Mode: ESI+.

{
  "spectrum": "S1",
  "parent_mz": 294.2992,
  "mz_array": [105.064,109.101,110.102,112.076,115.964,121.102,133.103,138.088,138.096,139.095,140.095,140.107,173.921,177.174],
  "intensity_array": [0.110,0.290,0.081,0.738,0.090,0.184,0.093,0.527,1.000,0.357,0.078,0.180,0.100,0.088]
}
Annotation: Not annotated. Retention time: 863 s.

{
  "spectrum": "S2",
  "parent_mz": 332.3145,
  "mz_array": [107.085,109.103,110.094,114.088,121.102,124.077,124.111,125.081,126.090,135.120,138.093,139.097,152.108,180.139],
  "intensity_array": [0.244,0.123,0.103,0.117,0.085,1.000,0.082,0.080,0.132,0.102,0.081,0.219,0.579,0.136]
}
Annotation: Fragments with one fitting formula: 121.102 C9H13+. Tentative formulas, best first: C19H42NO3+, score 0.16. Retention time: 850 s.

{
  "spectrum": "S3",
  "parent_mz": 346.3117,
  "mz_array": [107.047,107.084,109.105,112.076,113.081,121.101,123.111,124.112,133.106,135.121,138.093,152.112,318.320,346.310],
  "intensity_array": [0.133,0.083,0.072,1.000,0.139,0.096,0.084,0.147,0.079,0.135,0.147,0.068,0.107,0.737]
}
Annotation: Mass differences fit CO to 318.320. Tentative formulas, best first: C23H40NO+, score 0.61. The first would be C23H39NO as [M+H]+. Under C23H40NO+: fragments: 318.320 C22H40N+, 138.093 C8H12NO+, 124.112 C8H14N+, 121.101 C9H13+, 112.076 C6H10NO+. Retention time: 918 s.

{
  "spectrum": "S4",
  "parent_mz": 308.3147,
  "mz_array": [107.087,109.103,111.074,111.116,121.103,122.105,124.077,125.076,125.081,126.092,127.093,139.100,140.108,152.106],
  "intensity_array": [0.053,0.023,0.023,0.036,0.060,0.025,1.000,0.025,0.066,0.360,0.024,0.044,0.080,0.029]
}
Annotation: Fragments with one fitting formula: 107.087 C8H11+. Retention time: 896 s.

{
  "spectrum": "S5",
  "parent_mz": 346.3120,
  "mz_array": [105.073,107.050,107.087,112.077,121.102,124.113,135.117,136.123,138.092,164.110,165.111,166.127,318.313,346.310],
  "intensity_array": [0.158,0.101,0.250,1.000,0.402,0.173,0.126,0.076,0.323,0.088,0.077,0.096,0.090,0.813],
  "ion": ["","C7H7O+","C8H11+","C6H10NO+","C9H13+","C8H14N+","C10H15+","","C8H12NO+","","","","","precursor"]
}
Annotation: Ion C23H40NO+, likely [M+H]+ of C23H39NO; structure open. Confidence 0.95. Retention time: 922 s.

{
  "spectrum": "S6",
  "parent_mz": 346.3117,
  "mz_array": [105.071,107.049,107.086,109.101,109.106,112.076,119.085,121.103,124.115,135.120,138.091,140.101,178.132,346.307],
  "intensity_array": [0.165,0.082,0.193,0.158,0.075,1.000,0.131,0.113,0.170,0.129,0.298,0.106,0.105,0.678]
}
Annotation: Tentative formulas, best first: C23H40NO+, score 0.76. The first would be C23H39NO as [M+H]+. Under C23H40NO+: main product ions: 138.091 C8H12NO+, 121.103 C9H13+, 119.085 C9H11+, 112.076 C6H10NO+, 109.101 C8H13+, 107.086 C8H11+, 107.049 C7H7O+, 105.071 C8H9+. Retention time: 918 s.

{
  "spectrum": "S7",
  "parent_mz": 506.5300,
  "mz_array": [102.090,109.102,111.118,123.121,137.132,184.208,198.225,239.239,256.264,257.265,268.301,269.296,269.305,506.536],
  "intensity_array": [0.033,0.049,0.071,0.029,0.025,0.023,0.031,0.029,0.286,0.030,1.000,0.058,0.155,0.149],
  "ion": ["","C8H13+","C8H15+","","","","","","C16H34NO+","","C18H38N+","","","precursor"]
}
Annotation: [M+H]+ of C34H67NO; a weak lead is N-[(Z)-octadec-9-enyl]hexadecanamide, CCCCCCCCC=CCCCCCCCCNC(=O)CCCCCCCCCCCCCCC or something close to it. Likely class: Fatty Acyls. Confidence 0.63. Retention time: 921 s.
Chance of each structure for C34H67NO [M+H]+: N-[(Z)-octadec-9-enyl]hexadecanamide, CCCCCCCCC=CCCCCCCCCNC(=O)CCCCCCCCCCCCCCC 63% | not listed 37%

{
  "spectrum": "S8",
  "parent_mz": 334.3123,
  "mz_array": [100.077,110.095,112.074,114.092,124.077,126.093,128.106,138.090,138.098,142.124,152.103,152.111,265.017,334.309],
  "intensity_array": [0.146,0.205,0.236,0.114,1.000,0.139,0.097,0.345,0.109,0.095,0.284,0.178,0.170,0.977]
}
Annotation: Tentative composition C22H40NO+. Retention time: 915 s.

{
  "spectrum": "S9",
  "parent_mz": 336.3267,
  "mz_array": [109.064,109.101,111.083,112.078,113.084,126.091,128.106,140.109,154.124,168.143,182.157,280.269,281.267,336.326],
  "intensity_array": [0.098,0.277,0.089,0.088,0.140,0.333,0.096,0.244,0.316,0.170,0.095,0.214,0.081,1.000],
  "ion": ["C7H9O+","C8H13+","","C6H10NO+","","C7H12NO+","","C8H14NO+","C9H16NO+","","","","","precursor"]
}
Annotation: Tentative composition C22H42NO+. Confidence 0.84. Retention time: 928 s.

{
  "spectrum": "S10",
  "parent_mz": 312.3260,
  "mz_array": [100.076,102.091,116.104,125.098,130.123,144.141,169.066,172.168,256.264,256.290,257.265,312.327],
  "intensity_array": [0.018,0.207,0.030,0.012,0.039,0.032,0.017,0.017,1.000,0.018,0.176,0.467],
  "ion": ["","C5H12NO+","","","","","","","C16H34NO+","","","precursor"]
}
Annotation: [M+H]+ of C20H41NO; a weak lead is N-ethyloctadecanamide, CCCCCCCCCCCCCCCCCC(=O)NCC or something close to it. Likely class: Fatty Acyls. Confidence 0.52. Retention time: 901 s.

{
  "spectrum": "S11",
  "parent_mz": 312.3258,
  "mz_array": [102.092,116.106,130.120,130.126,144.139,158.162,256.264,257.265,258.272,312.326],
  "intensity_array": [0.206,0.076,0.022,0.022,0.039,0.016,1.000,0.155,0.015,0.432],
  "ion": ["C5H12NO+","","","","","","C16H34NO+","","","precursor"]
}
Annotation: Ion C20H42NO+, likely [M+H]+ of C20H41NO; structure open. Confidence 0.97. Retention time: 903 s.
Chance of each structure for C20H41NO [M+H]+: Palmitamide, N-isobutyl-, CCCCCCCCCCCCCCCC(=O)NCC(C)C 9% | N-butylhexadecanamide, CCCCCCCCCCCCCCCC(=O)NCCCC 8% | not listed 83%

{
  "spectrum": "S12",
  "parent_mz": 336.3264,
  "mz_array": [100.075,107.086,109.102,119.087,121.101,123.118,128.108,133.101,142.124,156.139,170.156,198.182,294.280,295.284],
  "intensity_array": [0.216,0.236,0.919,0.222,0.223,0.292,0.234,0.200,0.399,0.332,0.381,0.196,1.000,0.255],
  "ion": ["C5H10NO+","C8H11+","C8H13+","C9H11+","C9H13+","C9H15+","C7H14NO+","C10H13+","C8H16NO+","C9H18NO+","C10H20NO+","","C19H36NO+",""]
}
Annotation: Ion C22H42NO+, likely [M+H]+ of C22H41NO; structure open. Confidence 0.82. Retention time: 862 s.

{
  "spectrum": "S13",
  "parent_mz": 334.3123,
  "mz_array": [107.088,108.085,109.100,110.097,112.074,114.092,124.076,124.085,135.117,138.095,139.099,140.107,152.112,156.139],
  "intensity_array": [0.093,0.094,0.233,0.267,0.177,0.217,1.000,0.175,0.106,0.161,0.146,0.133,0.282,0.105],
  "ion": ["","","","C7H12N+","","C6H12NO+","C7H10NO+","","C10H15+","","","C8H14NO+","","C9H18NO+"]
}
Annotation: Tentative composition C22H40NO+. A better scan would help confirm this. Confidence 0.82. Retention time: 916 s.

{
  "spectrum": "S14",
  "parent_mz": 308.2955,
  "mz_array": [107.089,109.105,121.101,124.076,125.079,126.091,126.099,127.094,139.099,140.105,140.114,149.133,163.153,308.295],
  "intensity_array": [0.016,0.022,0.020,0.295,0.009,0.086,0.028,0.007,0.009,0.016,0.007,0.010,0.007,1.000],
  "ion": ["","","C9H13+","C7H10NO+","","C7H12NO+","","","","","","","","precursor"]
}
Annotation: Tentative composition C20H38NO+. Confidence 0.73. Retention time: 899 s.

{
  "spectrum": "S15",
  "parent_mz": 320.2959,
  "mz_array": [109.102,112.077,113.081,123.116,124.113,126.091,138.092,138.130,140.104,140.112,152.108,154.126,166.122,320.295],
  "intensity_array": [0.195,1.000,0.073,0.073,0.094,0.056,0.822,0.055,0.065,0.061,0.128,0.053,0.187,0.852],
  "ion": ["C8H13+","C6H10NO+","","","C8H14N+","C7H12NO+","C8H12NO+","C9H16N+","","","C9H14NO+","","C10H16NO+","precursor"]
}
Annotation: A weak lead: FA 16:2 amide of piperidine, C21H37NO, [M+H]+. Confidence 0.56. Retention time: 882 s.

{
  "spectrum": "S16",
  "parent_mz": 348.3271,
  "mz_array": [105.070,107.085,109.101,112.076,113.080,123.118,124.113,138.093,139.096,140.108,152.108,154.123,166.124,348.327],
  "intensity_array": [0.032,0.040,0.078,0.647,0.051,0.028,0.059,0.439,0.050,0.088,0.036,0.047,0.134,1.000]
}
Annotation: Tentative formulas, best first: C23H42NO+, score 0.82. The first would be C23H41NO as [M+H]+. Under C23H42NO+: peaks explained: 166.124 C10H16NO+, 154.123 C9H16NO+, 152.108 C9H14NO+, 140.108 C8H14NO+, 138.093 C8H12NO+, 124.113 C8H14N+, 123.118 C9H15+, 112.076 C6H10NO+, 109.101 C8H13+, 107.085 C8H11+, 105.070 C8H9+. Retention time: 935 s.

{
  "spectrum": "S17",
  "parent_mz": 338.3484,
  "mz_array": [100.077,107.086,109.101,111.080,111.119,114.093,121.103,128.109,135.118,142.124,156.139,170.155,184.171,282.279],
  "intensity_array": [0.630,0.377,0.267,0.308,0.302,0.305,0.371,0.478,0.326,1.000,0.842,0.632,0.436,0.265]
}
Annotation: Fragments with one fitting formula: 135.118 C10H15+, 128.109 C7H14NO+, 121.103 C9H13+, 111.119 C8H15+, 107.086 C8H11+. Retention time: 909 s.

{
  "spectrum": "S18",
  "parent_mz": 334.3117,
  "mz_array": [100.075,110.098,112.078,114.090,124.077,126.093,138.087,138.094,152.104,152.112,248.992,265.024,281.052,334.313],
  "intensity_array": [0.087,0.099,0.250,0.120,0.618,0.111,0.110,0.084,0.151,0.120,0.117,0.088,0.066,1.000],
  "ion": ["","C7H12N+","C6H10NO+","","C7H10NO+","C7H12NO+","","C8H12NO+","","","","","","precursor"]
}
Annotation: Tentative composition C22H40NO+. A better scan would help confirm this. Confidence 0.82. Retention time: 914 s.

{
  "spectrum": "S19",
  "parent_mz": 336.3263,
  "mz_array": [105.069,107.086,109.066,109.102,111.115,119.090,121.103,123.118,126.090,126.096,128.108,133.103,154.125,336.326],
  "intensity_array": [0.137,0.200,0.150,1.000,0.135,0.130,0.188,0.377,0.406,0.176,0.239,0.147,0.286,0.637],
  "ion": ["C8H9+","C8H11+","C7H9O+","C8H13+","","","C9H13+","C9H15+","","","C7H14NO+","C10H13+","C9H16NO+","precursor"]
}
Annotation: Likely the lipid FA 18:2 amide of isobutylamine (C22H41NO, [M+H]+). A better scan would help confirm this. Confidence 0.70. Retention time: 900 s.

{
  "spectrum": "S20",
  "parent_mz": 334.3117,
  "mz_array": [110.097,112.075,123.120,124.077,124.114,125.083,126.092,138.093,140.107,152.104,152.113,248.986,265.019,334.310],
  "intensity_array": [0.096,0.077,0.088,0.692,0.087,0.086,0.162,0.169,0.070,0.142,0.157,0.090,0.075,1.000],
  "ion": ["C7H12N+","","","C7H10NO+","C8H14N+","","C7H12NO+","C8H12NO+","C8H14NO+","","","","","precursor"]
}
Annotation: Tentative composition C22H40NO+. A better scan would help confirm this. Confidence 0.82. Retention time: 914 s.

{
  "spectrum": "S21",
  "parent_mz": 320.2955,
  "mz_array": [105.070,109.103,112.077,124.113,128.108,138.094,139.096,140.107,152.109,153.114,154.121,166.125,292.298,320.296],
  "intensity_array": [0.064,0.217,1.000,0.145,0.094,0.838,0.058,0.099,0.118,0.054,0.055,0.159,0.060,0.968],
  "ion": ["C8H9+","C8H13+","C6H10NO+","C8H14N+","C7H14NO+","C8H12NO+","","C8H14NO+","C9H14NO+","","","C10H16NO+","","precursor"]
}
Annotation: A weak lead: FA 16:2 amide of piperidine, C21H37NO, [M+H]+. Confidence 0.56. Retention time: 881 s.

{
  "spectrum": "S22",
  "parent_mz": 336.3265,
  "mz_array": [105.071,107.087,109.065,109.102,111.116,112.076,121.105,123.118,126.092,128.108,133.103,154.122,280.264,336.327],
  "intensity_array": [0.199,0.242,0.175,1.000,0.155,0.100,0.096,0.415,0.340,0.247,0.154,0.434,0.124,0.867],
  "ion": ["C8H9+","C8H11+","C7H9O+","C8H13+","C8H15+","C6H10NO+","","C9H15+","C7H12NO+","C7H14NO+","C10H13+","","C18H34NO+","precursor"]
}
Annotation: Likely the lipid FA 18:2 amide of isobutylamine (C22H41NO, [M+H]+). Confidence 0.75. Retention time: 899 s.

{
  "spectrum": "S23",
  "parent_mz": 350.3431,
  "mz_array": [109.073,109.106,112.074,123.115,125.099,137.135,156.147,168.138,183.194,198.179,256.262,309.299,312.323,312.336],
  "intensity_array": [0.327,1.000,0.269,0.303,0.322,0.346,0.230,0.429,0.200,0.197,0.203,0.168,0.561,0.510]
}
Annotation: Fragments with one fitting formula: 137.135 C10H17+. Retention time: 914 s.

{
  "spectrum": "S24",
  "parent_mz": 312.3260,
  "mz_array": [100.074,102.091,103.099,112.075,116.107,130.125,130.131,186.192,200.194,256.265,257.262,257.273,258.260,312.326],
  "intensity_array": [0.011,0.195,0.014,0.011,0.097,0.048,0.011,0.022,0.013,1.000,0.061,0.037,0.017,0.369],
  "ion": ["","C5H12NO+","","","C6H14NO+","C7H16NO+","","","","C16H34NO+","","","","precursor"]
}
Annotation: [M+H]+ of C20H41NO; a weak lead is N-ethyloctadecanamide, CCCCCCCCCCCCCCCCCC(=O)NCC or something close to it. Confidence 0.52. Retention time: 901 s.

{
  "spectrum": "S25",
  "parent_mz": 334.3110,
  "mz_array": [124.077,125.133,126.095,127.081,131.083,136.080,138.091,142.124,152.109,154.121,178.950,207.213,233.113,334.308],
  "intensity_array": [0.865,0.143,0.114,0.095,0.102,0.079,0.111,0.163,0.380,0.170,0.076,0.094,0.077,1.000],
  "ion": ["C7H10NO+","C9H17+","","","","","","C8H16NO+","C9H14NO+","","","C15H27+","",""]
}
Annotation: Tentative composition C22H40NO+. Confidence 0.83. Retention time: 918 s.

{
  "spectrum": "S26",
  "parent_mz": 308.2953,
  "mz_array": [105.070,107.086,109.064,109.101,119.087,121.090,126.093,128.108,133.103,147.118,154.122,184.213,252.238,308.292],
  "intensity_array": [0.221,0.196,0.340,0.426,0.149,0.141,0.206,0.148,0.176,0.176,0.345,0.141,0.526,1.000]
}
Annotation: Unassigned. Retention time: 865 s.

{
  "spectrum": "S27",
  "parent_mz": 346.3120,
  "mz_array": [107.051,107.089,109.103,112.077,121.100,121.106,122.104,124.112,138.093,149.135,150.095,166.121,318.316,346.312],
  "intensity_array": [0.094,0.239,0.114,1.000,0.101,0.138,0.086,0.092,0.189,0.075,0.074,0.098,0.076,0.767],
  "ion": ["C7H7O+","","C8H13+","C6H10NO+","","","","C8H14N+","C8H12NO+","","","","C22H40N+","precursor"]
}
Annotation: Ion C23H40NO+, likely [M+H]+ of C23H39NO; structure open. Likely class: Piperidines. Confidence 0.96. Retention time: 919 s.

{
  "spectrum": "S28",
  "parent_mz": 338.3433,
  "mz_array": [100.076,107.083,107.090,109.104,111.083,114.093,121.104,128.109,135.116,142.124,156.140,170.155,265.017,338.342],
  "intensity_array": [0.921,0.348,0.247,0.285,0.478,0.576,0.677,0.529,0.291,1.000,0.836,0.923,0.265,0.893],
  "ion": ["C5H10NO+","","","","","C6H12NO+","","C7H14NO+","","C8H16NO+","C9H18NO+","C10H20NO+","","precursor"]
}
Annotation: Ion C22H44NO+, likely [M+H]+ of C22H43NO; structure open. Confidence 0.70. Retention time: 912 s.
Chance of each structure for C22H43NO [M+H]+: N-butyloctadec-9-enamide, CCCCCCCCC=CCCCCCCCC(=O)NCCCC 20% | N-pentylheptadec-9-enamide, CCCCCCCC=CCCCCCCCC(=O)NCCCCC 6% | amylamine-C17:1, CCCCCCC=CCCCCCCCCC(=O)NCCCCC 4% | not listed 70%

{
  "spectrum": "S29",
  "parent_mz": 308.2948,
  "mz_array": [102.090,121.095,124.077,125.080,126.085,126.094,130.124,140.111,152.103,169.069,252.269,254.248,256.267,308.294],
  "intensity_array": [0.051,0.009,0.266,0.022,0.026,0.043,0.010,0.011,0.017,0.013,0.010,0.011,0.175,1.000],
  "ion": ["","","C7H10NO+","","","","","","","","","C16H32NO+","C16H34NO+","precursor"]
}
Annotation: Tentative composition C20H38NO+. Confidence 0.60. Retention time: 900 s.

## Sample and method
Organism: Piper nigrum
MS platform: Xevo G2 Q-Tof
Material: plant fruit
Extract: methanol
Method: positive ion mode, C18, Xevo G2 Q-TOF
Title: LC-MS/MS data from 337 Medicinal Plants listed in Korean Pharmacopeia
Keywords: medicinal plants
MassIVE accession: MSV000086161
